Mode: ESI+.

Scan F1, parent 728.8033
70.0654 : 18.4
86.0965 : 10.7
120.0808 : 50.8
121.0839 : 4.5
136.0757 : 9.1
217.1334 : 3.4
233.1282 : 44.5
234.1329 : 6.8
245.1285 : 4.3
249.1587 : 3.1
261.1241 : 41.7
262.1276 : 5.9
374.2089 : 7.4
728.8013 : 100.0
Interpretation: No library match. Formula: undetermined. Fragments with one fitting formula: 136.0757 C8H10NO+, 120.0808 C8H10N+, 86.0965 C5H12N+, 70.0654 C4H8N+. Commonly read as 136.0757 (tyrosine immonium), 120.0808 (phenylalanine immonium), 86.0965 (leucine or isoleucine immonium), though other structures fit. Eluted at 7.9 min.

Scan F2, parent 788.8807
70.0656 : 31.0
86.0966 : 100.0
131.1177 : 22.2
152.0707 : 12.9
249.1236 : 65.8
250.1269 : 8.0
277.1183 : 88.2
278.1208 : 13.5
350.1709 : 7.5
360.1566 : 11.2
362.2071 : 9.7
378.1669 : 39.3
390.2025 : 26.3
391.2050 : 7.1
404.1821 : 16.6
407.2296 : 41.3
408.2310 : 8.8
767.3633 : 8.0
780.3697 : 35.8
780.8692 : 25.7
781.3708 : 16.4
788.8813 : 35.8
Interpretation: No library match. Formula: undetermined. Fragments with one fitting formula: 152.0707 C8H10NO2+, 131.1177 C6H15N2O+, 86.0966 C5H12N+, 70.0656 C4H8N+. Commonly read as 86.0966 (leucine or isoleucine immonium), 70.0656 (proline immonium), though other structures fit. Eluted at 8.5 min.

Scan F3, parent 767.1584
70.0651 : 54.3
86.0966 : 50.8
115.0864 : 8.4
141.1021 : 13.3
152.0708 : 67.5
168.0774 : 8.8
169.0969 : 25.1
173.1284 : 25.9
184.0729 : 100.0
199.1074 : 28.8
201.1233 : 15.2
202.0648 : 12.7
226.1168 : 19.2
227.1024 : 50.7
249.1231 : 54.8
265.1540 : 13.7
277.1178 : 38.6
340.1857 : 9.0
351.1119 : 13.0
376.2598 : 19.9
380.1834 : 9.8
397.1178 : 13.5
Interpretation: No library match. Formula: undetermined. Fragments with one fitting formula: 173.1284 C8H17N2O2+, 169.0969 C8H13N2O2+, 152.0708 C8H10NO2+, 141.1021 C7H13N2O+, 115.0864 C5H11N2O+, 86.0966 C5H12N+, 70.0651 C4H8N+. Commonly read as 70.0651 (proline immonium), though other structures fit. Eluted at 8.9 min.

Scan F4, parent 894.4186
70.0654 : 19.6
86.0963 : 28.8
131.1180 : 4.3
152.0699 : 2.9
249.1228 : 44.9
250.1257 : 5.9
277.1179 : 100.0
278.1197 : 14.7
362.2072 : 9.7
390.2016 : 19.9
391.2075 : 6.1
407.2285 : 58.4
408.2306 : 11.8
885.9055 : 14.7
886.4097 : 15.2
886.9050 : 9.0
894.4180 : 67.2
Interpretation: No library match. Formula: undetermined. Fragments with one fitting formula: 86.0963 C5H12N+, 70.0654 C4H8N+. Commonly read as 86.0963 (leucine or isoleucine immonium), 70.0654 (proline immonium), though other structures fit. Eluted at 9.0 min.

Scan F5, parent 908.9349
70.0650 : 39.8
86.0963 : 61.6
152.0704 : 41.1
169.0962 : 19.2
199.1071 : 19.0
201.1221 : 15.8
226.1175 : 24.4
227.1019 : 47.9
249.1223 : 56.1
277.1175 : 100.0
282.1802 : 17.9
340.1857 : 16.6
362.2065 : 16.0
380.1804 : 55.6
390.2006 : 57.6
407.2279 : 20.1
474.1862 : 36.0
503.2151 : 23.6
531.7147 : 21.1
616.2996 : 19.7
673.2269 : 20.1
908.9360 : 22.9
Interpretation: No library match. Formula: undetermined. Fragments with one fitting formula: 152.0704 C8H10NO2+, 86.0963 C5H12N+, 70.0650 C4H8N+. Commonly read as 86.0963 (leucine or isoleucine immonium), 70.0650 (proline immonium), though other structures fit. Eluted at 9.1 min.

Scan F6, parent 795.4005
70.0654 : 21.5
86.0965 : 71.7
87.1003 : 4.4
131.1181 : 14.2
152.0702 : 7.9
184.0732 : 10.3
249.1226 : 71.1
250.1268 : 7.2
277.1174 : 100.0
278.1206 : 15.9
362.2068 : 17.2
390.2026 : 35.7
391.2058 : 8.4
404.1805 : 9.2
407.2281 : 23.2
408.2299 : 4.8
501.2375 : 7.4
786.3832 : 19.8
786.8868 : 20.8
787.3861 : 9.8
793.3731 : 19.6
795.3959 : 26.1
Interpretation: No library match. Formula: undetermined. Fragments with one fitting formula: 152.0702 C8H10NO2+, 131.1181 C6H15N2O+, 86.0965 C5H12N+, 70.0654 C4H8N+. Commonly read as 70.0654 (proline immonium), though other structures fit. Eluted at 9.1 min.

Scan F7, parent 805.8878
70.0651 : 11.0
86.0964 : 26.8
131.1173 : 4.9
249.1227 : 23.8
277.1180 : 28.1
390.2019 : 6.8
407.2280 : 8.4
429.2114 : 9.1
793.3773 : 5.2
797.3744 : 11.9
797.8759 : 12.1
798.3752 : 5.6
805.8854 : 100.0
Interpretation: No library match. Formula: undetermined. Fragments with one fitting formula: 86.0964 C5H12N+, 70.0651 C4H8N+. Commonly read as 86.0964 (leucine or isoleucine immonium), 70.0651 (proline immonium), though other structures fit. Eluted at 9.5 min.

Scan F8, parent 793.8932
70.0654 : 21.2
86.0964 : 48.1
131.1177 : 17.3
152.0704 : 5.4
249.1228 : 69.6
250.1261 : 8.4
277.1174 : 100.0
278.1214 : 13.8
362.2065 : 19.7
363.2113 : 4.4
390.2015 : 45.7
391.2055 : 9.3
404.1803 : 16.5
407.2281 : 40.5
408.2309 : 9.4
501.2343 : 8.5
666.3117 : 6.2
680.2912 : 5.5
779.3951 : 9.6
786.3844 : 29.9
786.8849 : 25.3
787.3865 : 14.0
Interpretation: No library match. Formula: undetermined. Fragments with one fitting formula: 152.0704 C8H10NO2+, 131.1177 C6H15N2O+, 86.0964 C5H12N+, 70.0654 C4H8N+. Commonly read as 70.0654 (proline immonium), though other structures fit. Eluted at 9.5 min.

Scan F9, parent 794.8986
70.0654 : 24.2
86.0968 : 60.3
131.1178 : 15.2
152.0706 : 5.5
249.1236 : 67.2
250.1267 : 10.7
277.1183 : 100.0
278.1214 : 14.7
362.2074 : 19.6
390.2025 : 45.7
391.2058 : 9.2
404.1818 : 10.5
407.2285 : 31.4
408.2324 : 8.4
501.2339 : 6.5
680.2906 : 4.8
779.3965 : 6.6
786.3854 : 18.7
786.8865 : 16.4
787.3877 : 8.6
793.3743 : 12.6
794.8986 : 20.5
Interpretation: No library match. Formula: undetermined. Fragments with one fitting formula: 152.0706 C8H10NO2+, 131.1178 C6H15N2O+, 86.0968 C5H12N+, 70.0654 C4H8N+. Commonly read as 70.0654 (proline immonium), though other structures fit. Eluted at 9.6 min.

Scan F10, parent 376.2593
125.0707 : 6.1 (C6H9N2O+)
126.0548 : 5.1 (C6H8NO2+)
191.1170 : 2.0 (C11H15N2O+)
208.1441 : 6.7 (C11H18N3O+)
209.1284 : 25.0 (C11H17N2O2+)
210.1131 : 2.3 (C11H16NO3+)
210.1306 : 3.1
218.1287 : 11.3 (C12H16N3O+)
219.1113 : 2.3
275.1751 : 11.0 (C16H23N2O2+ (piece *c1cc(NC(=O)C(C)(C)C)cc(NC(=O)C(C)(C)C)c1))
276.1800 : 2.9
292.2015 : 21.5 (C16H26N3O2+ (piece *Nc1cc(NC(=O)C(C)(C)C)cc(NC(=O)C(C)(C)C)c1))
293.1864 : 9.1 (C16H25N2O3+ (C5H9N lost))
294.1887 : 1.7
302.1862 : 16.2 (C17H24N3O2+ (C4H10O lost))
303.1892 : 3.2
376.2585 : 100.0 (C21H34N3O3+ (precursor))
Interpretation: [M+H]+ of C21H33N3O3, probably CC(C)(C)C(=O)Nc1cc(NC(=O)C(C)(C)C)cc(NC(=O)C(C)(C)C)c1. Eluted at 9.7 min.
Candidates for C21H33N3O3 [M+H]+, with the chance of each: CC(C)(C)C(=O)Nc1cc(NC(=O)C(C)(C)C)cc(NC(=O)C(C)(C)C)c1 0.71; not listed 0.29

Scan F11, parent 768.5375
184.0734 : 2.5
376.2595 : 100.0 (C21H34N3O3+)
377.2621 : 22.6
378.2668 : 2.1
393.2855 : 37.2 (C21H37N4O3+)
394.2879 : 10.0
398.2417 : 74.7
404.2393 : 2.2
Interpretation: Tentatively CC(C)(C)C(=O)Nc1cc(NC(=O)C(C)(C)C)cc(NC(=O)C(C)(C)C)c1 (C21H33N3O3, [2M+NH4]+). This ion alone may not settle the call. Eluted at 10.4 min.

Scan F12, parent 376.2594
108.0446 : 0.7
125.0710 : 5.0 (C6H9N2O+)
126.0550 : 4.1 (C6H8NO2+)
191.1178 : 1.7 (C11H15N2O+)
208.1442 : 6.7 (C11H18N3O+)
209.1284 : 21.3 (C11H17N2O2+)
210.1127 : 1.9 (C11H16NO3+)
210.1311 : 2.4
218.1286 : 10.5 (C12H16N3O+)
219.1134 : 3.0 (C12H15N2O2+)
260.1506 : 0.5
274.1916 : 1.0 (C16H24N3O+)
275.1758 : 11.9 (C16H23N2O2+ (piece *c1cc(NC(=O)C(C)(C)C)cc(NC(=O)C(C)(C)C)c1))
276.1774 : 1.3
292.2017 : 23.3 (C16H26N3O2+ (piece *Nc1cc(NC(=O)C(C)(C)C)cc(NC(=O)C(C)(C)C)c1))
293.1865 : 9.9 (C16H25N2O3+ (C5H9N lost))
294.1910 : 1.4
302.1862 : 18.5 (C17H24N3O2+ (C4H10O lost))
303.1893 : 3.1
343.2245 : 0.7
358.2485 : 0.8
376.2585 : 100.0 (C21H34N3O3+ (precursor))
Interpretation: [M+H]+ of C21H33N3O3, probably CC(C)(C)C(=O)Nc1cc(NC(=O)C(C)(C)C)cc(NC(=O)C(C)(C)C)c1. Eluted at 10.5 min.
Candidates for C21H33N3O3 [M+H]+, with the chance of each: CC(C)(C)C(=O)Nc1cc(NC(=O)C(C)(C)C)cc(NC(=O)C(C)(C)C)c1 0.71; not listed 0.29

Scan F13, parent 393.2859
209.1277 : 8.2 (C11H17N2O2+)
218.1282 : 2.5
275.1744 : 3.0
292.2020 : 15.3 (C16H26N3O2+)
293.1856 : 9.3 (C16H25N2O3+)
302.1855 : 14.4
303.1897 : 4.6
376.2589 : 100.0 (C21H34N3O3+ (NH3 lost))
377.2621 : 18.2
Interpretation: Tentatively CC(C)(C)C(=O)Nc1cc(NC(=O)C(C)(C)C)cc(NC(=O)C(C)(C)C)c1 (C21H33N3O3, [M+NH4]+). Eluted at 10.6 min.
Candidates for C21H33N3O3 [M+NH4]+, with the chance of each: CC(C)(C)C(=O)Nc1cc(NC(=O)C(C)(C)C)cc(NC(=O)C(C)(C)C)c1 0.67; N-[3,5-bis(2-methylbutanoylamino)phenyl]-2-methylbutanamide, CCC(C)C(=O)Nc1cc(NC(=O)C(C)CC)cc(NC(=O)C(C)CC)c1 0.05; not listed 0.28

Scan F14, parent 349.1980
79.0547 : 4.8 (C6H7+)
81.0703 : 5.8 (C6H9+)
91.0546 : 8.3 (C7H7+)
93.0700 : 9.6 (C7H9+)
95.0855 : 6.0 (C7H11+)
105.0710 : 8.0
107.0854 : 5.3 (C8H11+)
117.0709 : 5.6
119.0856 : 9.4 (C9H11+)
121.1008 : 6.3 (C9H13+)
131.0850 : 9.3 (C10H11+)
133.1006 : 7.3 (C10H13+)
145.1007 : 6.6 (C11H13+)
147.1165 : 5.4 (C11H15+)
159.1165 : 5.9 (C12H15+)
173.1315 : 6.5 (C13H17+)
215.1779 : 11.5
229.1943 : 5.3 (C17H25+)
239.1778 : 5.6
257.1906 : 10.9 (C18H25O+ (H5NaO4 lost))
349.1979 : 100.0 (C18H30NaO5+ (precursor))
Interpretation: C18H30NaO5+; most likely C18H30O5 as [M+Na]+. No structure assigned. A better scan would help confirm this. Eluted at 11.5 min.

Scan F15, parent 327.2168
79.0536 : 3.1
81.0697 : 14.5 (C6H9+)
91.0538 : 3.4
93.0700 : 4.7 (C7H9+)
95.0852 : 8.7 (C7H11+)
107.0854 : 4.2 (C8H11+)
109.0639 : 7.5 (C7H9O+)
109.1008 : 2.8
111.0438 : 10.0 (C6H7O2+)
119.0858 : 3.3
121.1010 : 3.4
125.0604 : 2.7
133.1007 : 3.0
135.1170 : 4.0 (C10H15+)
137.0595 : 100.0 (C8H9O2+)
138.0626 : 8.8
147.1167 : 4.8 (C11H15+)
233.1907 : 3.9
235.2057 : 3.5
249.1840 : 4.0
277.1792 : 62.6 (C17H25O3+ (CH6O2 lost))
278.1832 : 10.9
Interpretation: Best ion formula, uncertain: C18H31O5+. Eluted at 11.7 min.
Candidates for C18H30O5 [M+H]+, with the chance of each: 11-(2-methoxy-3,4-dimethyl-5-oxofuran-2-yl)undecanoic acid, COC1(CCCCCCCCCCC(=O)O)OC(=O)C(C)=C1C 0.23; COC(=O)CCCCCCCCCCC1(O)OC(=O)C(C)=C1C 0.06; not listed 0.71

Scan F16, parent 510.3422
73.0293 : 2.2
86.0967 : 3.3
104.1072 : 100.0 (C5H14NO+)
105.1115 : 3.1
132.1020 : 18.5 (C6H14NO2+)
337.2726 : 2.6
510.3415 : 26.8 (C28H48NO7+ (precursor))
Interpretation: [M+H]+ of C28H47NO7; probably LDGCC 18:4, CCC=CCC=CCC=CCC=CCCCCC(=O)OCC(O)COC(OCC[N+](C)(C)C)C(=O)[O-] or a near isomer. Class: Fatty Acyls. Eluted at 12.1 min.
Candidates for C28H47NO7 [M+H]+, with the chance of each: LDGCC 18:4, CCC=CCC=CCC=CCC=CCCCCC(=O)OCC(O)COC(OCC[N+](C)(C)C)C(=O)[O-] 0.78; not listed 0.22

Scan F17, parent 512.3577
73.0286 : 2.6
86.0964 : 4.0
104.1069 : 100.0 (C5H14NO+)
105.1104 : 4.8
132.1016 : 18.9 (C6H14NO2+)
339.2888 : 2.3
512.3574 : 37.8 (C28H50NO7+ (precursor))
Interpretation: [M+H]+ of C28H49NO7; a weak lead is LDGCC 18:3, CCC=CCC=CCC=CCCCCCCCC(=O)OCC(O)COC(OCC[N+](C)(C)C)C(=O)[O-] or something close to it. A better scan would help confirm this. Eluted at 12.7 min.
Candidates for C28H49NO7 [M+H]+, with the chance of each: LDGCC 18:3, CCC=CCC=CCC=CCCCCCCCC(=O)OCC(O)COC(OCC[N+](C)(C)C)C(=O)[O-] 0.52; not listed 0.48

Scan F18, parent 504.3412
71.0721 : 2.1
79.0541 : 2.2
81.0698 : 2.6
86.0965 : 28.3 (C5H12N+)
91.0544 : 3.2
93.0701 : 2.5
95.0854 : 3.3
104.1069 : 98.9 (C5H14NO+)
105.0704 : 2.3
105.1103 : 5.4
119.0853 : 3.9
146.9815 : 20.8 (C2H5NaO4P+)
361.2728 : 15.9 (C23H37O3+)
362.2767 : 5.9
363.2863 : 3.5
445.2687 : 35.4 (C21H43NaO6P+ (C3H9N lost))
446.2719 : 7.3
504.3414 : 100.0 (C24H52NNaO6P+ (precursor))
Interpretation: Tentatively the lipid LPC O-16:0 (C24H52NO6P, [M+Na]+). Eluted at 13.0 min.

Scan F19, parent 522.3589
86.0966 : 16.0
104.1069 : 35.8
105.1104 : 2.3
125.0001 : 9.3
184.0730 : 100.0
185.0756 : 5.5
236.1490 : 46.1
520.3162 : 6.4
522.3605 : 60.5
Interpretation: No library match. Formula: undetermined. Fragments with one fitting formula: 104.1069 C5H14NO+, 86.0966 C5H12N+. Commonly read as 104.1069 (choline), though other structures fit. Eluted at 13.0 min.

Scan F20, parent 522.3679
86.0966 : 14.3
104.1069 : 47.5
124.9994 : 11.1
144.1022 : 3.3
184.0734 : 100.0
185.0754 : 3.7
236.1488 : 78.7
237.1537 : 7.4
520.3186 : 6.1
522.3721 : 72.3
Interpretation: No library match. Formula: undetermined. Fragments with one fitting formula: 104.1069 C5H14NO+, 86.0966 C5H12N+. Commonly read as 104.1069 (choline), though other structures fit. Eluted at 13.0 min.

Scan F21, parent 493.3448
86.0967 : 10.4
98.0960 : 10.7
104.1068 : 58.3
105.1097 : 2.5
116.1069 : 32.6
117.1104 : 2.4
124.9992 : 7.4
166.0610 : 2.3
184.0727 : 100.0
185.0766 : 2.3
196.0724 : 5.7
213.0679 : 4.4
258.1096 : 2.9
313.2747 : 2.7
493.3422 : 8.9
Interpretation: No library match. Formula: undetermined. Fragments with one fitting formula: 116.1069 C6H14NO+, 104.1068 C5H14NO+, 98.0960 C6H12N+, 86.0967 C5H12N+. Commonly read as 104.1068 (choline), though other structures fit. Eluted at 13.1 min.

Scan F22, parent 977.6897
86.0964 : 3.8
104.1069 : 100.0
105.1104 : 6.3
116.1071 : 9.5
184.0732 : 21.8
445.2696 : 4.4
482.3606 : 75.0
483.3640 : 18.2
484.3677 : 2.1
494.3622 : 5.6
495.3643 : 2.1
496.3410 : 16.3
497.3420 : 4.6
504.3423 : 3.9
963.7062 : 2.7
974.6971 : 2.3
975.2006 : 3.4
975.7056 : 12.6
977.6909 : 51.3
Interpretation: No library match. Formula: undetermined. Fragments with one fitting formula: 116.1071 C6H14NO+, 104.1069 C5H14NO+. Commonly read as 104.1069 (choline), though other structures fit. Eluted at 13.2 min.

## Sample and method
Organism: Orbicella faveolata
Instrument: impact II
Preparation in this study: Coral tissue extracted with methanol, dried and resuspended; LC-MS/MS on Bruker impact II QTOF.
Sample metadata: health: healthy (SCTLD absent); setting: ECA; time: Winter; material: coral tissue extract
Title: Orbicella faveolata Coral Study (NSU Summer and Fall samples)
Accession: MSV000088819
